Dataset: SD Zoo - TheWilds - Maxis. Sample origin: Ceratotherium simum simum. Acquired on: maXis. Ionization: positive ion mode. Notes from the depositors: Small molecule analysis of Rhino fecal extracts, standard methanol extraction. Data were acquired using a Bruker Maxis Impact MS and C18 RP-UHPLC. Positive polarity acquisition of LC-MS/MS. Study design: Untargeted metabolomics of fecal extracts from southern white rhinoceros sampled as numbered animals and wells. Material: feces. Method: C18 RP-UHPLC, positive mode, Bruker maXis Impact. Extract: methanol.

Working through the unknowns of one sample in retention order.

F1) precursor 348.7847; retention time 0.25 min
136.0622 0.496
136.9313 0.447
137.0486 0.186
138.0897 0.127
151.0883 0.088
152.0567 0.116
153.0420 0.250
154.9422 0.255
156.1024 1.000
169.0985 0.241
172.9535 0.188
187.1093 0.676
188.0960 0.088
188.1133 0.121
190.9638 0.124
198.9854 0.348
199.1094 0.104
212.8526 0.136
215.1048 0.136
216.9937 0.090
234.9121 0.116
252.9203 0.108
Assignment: No confident formula. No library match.

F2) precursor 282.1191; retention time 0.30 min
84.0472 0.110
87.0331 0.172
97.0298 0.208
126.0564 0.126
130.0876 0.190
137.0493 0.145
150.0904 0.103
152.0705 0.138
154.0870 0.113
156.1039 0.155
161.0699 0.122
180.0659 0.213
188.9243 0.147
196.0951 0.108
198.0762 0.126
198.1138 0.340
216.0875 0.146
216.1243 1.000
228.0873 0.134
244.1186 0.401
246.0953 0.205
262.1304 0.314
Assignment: Best ion formula, uncertain: C10H20NO8+. A better scan would help confirm this.

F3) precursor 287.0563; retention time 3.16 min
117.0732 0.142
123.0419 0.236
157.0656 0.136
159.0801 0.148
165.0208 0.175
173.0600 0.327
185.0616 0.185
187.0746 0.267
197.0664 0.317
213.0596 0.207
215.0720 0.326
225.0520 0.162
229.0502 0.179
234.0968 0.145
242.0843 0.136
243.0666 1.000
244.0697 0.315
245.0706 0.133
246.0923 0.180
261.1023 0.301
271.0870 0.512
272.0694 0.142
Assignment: Best ion formula, uncertain: C15H11O6+. Another ion of the same compound would help confirm this. Some main peaks are unassigned, so the spectrum may be mixed.

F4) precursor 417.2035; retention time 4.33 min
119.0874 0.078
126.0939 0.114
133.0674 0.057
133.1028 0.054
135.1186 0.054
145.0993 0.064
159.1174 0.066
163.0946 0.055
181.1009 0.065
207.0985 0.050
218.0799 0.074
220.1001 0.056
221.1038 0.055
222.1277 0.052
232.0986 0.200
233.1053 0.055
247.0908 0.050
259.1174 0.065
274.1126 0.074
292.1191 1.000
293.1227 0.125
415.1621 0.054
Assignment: Small ions: 159.1174 C12H15+, 135.1186 C10H15+, 133.1028 C10H13+. No confident formula. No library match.

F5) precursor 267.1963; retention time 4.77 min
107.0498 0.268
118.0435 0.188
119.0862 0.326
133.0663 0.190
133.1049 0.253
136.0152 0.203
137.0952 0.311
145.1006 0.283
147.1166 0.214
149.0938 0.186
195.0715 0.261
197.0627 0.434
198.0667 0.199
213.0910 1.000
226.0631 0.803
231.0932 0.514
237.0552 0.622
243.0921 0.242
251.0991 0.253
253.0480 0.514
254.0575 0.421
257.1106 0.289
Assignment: Best ion formula, uncertain: C16H27O3+. Some main peaks are unassigned, so the spectrum may be mixed.

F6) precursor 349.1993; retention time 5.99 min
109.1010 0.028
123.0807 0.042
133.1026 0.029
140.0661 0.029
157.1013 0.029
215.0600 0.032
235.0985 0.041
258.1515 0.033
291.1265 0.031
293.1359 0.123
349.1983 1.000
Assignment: Precursor loses C4H8 to 293.1359. Small ions: 133.1026 C10H13+. No confident formula. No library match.

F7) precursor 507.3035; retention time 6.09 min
123.0404 0.067
123.0788 0.032 C6H12NaO+
145.0999 0.042
152.0309 0.037
181.0622 0.036
195.0060 0.034
209.0547 0.040 C7H10N2NaO4+
227.0679 0.094
261.1172 0.031 C18H15NO+•
279.1194 0.038
299.2649 0.062
302.2455 0.113 C18H33NNaO+
303.2356 0.034 C20H31O2+
318.2005 0.031
321.2405 0.132
383.1812 0.039
395.1765 0.055
404.2778 0.036 C22H39NNaO4+
419.2183 0.054 C20H32N2NaO6+ (loss of C5H12O)
432.2743 0.075 C23H39NNaO5+ (loss of C2H5NO2)
450.3899 0.033
507.3050 1.000 precursor
Assignment: Ion C25H44N2NaO7+, likely [M+Na]+ of C25H44N2O7; structure open. Class: Carboxylic acids and derivatives. A better scan would help confirm this. (p = 0.85).
Chance of each structure for C25H44N2O7 [M+Na]+: O=CCCCCCCCCCCCCCCCCC(=O)NC(CCC(=O)NCC(=O)O)C(=O)O: 35% | other: 65%

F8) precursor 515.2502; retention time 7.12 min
123.0410 0.661
137.0556 0.678 C3H9N2O4+
177.0910 0.360 C11H13O2+
181.0843 0.439 C6H9N6O+
193.0885 0.557 C14H11N+•
195.0994 0.862
197.0773 0.674 C5H13N2O6+
198.9784 0.506
237.1109 1.000
239.0933 0.645
251.1258 0.376
295.1524 0.339
325.1610 0.510
327.1998 0.322 C10H27N6O6+
427.2287 0.389
512.5034 0.343
513.3550 0.481
Assignment: Best ion formula, uncertain: C21H35N6O9+. The call may need more than this one scan. (p = 0.71)
